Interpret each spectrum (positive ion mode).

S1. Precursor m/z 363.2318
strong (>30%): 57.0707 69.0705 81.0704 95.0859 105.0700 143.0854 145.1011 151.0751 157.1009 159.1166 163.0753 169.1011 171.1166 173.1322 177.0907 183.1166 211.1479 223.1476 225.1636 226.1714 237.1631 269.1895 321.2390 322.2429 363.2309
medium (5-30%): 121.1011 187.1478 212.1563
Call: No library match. Formula: undetermined. Small ions: 173.1322 C13H17+, 171.1166 C13H15+, 169.1011 C13H13+, 159.1166 C12H15+, 157.1009 C12H13+, 151.0751 C9H11O2+, 145.1011 C11H13+, 143.0854 C11H11+, 121.1011 C9H13+, 105.0700 C8H9+. Observed at 3229 s.

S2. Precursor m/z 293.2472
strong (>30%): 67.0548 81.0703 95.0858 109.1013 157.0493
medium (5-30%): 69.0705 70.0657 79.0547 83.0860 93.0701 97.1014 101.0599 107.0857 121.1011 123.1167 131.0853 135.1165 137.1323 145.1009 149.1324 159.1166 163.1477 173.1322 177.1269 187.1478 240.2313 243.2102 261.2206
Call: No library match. Formula: undetermined. Small ions: 163.1477 C12H19+, 149.1324 C11H17+, 137.1323 C10H17+, 135.1165 C10H15+, 123.1167 C9H15+, 121.1011 C9H13+, 109.1013 C8H13+, 107.0857 C8H11+, 101.0599 C5H9O2+, 97.1014 C7H13+, 95.0858 C7H11+, 93.0701 C7H9+. Observed at 3245 s.

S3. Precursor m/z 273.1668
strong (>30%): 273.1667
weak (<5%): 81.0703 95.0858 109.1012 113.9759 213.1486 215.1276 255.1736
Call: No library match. Formula: undetermined. Small ions: 109.1012 C8H13+, 95.0858 C7H11+. Observed at 3235 s.

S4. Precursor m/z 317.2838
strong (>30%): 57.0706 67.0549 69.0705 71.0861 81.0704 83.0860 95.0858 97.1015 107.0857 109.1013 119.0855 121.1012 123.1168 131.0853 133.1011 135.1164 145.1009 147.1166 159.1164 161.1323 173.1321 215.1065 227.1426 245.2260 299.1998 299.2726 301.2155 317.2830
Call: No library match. Formula: undetermined. Small ions: 173.1321 C13H17+, 161.1323 C12H17+, 159.1164 C12H15+, 147.1166 C11H15+, 145.1009 C11H13+, 135.1164 C10H15+, 133.1011 C10H13+, 131.0853 C10H11+, 123.1168 C9H15+, 121.1012 C9H13+, 119.0855 C9H11+, 109.1013 C8H13+, 107.0857 C8H11+, 97.1015 C7H13+, 95.0858 C7H11+. Observed at 3230 s.

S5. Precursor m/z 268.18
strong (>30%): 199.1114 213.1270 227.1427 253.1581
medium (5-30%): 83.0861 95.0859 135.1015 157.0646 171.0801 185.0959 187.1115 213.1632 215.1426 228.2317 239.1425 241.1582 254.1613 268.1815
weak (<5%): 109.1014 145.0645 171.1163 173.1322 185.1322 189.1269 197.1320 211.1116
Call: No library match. Formula: undetermined. Small ions: 95.0859 C7H11+. Observed at 3241 s.

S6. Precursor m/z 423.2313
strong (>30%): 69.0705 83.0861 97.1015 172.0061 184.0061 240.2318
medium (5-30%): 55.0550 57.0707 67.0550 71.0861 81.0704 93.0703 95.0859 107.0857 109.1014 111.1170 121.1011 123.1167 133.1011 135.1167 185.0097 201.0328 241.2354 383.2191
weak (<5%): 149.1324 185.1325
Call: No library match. Formula: undetermined. Small ions: 135.1167 C10H15+, 133.1011 C10H13+, 123.1167 C9H15+, 121.1011 C9H13+, 111.1170 C8H15+, 109.1014 C8H13+, 107.0857 C8H11+, 97.1015 C7H13+. Observed at 3227 s.

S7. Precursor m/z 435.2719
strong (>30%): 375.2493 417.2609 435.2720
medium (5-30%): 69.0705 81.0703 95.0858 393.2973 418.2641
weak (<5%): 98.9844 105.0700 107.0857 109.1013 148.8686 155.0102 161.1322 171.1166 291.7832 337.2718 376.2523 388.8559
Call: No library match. Formula: undetermined. Small ions: 107.0857 C8H11+, 95.0858 C7H11+. Observed at 3244 s.

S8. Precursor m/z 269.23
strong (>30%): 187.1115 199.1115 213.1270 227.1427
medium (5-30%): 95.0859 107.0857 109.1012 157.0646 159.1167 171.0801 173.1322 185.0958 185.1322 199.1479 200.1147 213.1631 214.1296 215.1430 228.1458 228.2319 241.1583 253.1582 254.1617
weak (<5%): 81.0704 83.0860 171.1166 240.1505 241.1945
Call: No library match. Formula: undetermined. Small ions: 109.1012 C8H13+, 95.0859 C7H11+. Observed at 3244 s.

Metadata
Source: Aspergillus wentii
Mass spectrometer: Q Exactive
Study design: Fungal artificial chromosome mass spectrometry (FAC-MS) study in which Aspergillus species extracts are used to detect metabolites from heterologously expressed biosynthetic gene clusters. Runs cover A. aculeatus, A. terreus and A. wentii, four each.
Study: FAC-MS A terreus
Tags: FAC-MS
